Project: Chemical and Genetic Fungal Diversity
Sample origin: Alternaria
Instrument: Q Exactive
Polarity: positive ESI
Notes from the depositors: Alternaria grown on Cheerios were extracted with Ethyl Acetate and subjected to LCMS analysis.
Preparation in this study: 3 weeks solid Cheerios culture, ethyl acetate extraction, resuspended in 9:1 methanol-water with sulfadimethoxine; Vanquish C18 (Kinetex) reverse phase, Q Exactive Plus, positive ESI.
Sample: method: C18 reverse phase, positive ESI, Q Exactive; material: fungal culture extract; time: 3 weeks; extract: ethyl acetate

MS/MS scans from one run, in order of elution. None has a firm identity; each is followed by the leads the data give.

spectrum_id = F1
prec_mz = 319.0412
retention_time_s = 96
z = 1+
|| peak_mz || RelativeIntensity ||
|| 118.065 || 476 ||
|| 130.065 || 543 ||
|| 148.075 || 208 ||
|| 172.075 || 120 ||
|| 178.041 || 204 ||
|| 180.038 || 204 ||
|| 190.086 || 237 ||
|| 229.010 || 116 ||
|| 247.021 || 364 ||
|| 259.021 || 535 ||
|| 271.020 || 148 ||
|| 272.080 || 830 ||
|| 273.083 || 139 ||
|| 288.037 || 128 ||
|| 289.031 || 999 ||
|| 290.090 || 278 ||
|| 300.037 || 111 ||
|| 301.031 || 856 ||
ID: Likely metal adduct ion.

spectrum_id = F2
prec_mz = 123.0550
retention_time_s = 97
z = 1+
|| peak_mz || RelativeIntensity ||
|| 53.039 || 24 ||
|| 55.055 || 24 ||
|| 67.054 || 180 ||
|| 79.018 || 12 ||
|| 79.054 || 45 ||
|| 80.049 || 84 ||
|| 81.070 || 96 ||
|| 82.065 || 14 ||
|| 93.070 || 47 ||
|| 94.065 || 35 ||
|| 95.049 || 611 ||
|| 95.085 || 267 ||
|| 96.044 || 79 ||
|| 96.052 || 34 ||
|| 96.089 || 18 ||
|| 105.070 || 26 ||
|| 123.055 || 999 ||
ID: Ion formula C6H7N2O+; adduct and structure open.

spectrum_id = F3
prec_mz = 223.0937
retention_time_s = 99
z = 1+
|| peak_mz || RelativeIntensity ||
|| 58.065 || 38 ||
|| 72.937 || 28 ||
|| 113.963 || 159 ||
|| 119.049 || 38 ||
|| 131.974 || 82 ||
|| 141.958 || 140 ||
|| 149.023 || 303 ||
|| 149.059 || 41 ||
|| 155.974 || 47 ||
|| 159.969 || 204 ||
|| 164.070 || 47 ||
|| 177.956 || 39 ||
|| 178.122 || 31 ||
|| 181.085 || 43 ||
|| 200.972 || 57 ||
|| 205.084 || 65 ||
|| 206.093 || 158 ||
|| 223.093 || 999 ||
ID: Ion formula C10H16NaO4+; adduct and structure open. Another ion of the same compound would help confirm this.

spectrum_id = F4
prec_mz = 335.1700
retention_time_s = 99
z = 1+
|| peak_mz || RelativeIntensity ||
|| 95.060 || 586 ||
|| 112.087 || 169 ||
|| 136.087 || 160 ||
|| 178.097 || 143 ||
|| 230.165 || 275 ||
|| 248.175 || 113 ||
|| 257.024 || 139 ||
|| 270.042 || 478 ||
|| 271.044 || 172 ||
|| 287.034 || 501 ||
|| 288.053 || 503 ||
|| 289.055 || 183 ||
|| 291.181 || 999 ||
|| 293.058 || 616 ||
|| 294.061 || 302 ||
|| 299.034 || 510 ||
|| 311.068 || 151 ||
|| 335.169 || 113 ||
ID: Losses from the precursor: CO2 to 291.181. Low-mass fragments fit 136.087 C7H10N3+, 112.087 C5H10N3+, 95.060 C5H7N2+. Formula: undetermined. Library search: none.

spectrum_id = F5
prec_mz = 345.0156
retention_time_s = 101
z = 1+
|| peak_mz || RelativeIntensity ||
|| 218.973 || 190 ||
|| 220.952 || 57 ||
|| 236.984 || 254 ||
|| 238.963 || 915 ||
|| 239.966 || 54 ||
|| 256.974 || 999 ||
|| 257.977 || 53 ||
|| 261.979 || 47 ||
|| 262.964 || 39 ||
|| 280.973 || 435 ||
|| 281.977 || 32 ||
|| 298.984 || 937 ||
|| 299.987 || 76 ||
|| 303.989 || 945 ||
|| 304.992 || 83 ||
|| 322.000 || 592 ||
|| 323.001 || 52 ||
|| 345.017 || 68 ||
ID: Likely inorganic or metal-containing ion.

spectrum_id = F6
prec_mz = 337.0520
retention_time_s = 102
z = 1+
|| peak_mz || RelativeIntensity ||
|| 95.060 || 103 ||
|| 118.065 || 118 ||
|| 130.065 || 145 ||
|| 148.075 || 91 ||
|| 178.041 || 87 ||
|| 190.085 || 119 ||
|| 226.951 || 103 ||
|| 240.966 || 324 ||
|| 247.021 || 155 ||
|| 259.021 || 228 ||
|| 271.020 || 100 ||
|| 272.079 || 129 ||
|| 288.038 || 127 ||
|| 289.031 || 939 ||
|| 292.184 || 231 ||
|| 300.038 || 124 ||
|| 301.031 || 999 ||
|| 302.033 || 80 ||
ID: Likely metal adduct ion.

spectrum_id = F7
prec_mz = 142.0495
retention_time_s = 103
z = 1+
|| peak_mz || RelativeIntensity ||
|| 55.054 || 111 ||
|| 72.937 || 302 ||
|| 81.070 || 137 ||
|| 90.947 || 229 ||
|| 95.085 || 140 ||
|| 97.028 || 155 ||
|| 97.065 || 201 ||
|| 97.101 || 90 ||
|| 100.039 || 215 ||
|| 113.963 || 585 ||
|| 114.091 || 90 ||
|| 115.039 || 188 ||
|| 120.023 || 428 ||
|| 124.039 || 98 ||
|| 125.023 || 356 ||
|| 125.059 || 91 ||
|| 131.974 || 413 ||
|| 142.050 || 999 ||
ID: Ion formula C6H8NO3+; adduct and structure open. This scan alone may not settle the call.

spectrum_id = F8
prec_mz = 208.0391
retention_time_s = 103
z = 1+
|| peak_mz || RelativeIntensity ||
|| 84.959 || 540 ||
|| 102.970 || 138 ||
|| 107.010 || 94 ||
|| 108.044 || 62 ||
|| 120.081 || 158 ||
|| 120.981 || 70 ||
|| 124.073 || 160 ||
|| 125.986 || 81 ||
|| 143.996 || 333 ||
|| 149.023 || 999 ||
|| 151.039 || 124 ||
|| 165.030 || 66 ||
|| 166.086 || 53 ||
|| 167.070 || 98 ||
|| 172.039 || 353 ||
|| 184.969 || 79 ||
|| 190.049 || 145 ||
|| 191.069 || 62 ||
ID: Reads as calcium adduct ion (CaC7H10N3O2+).
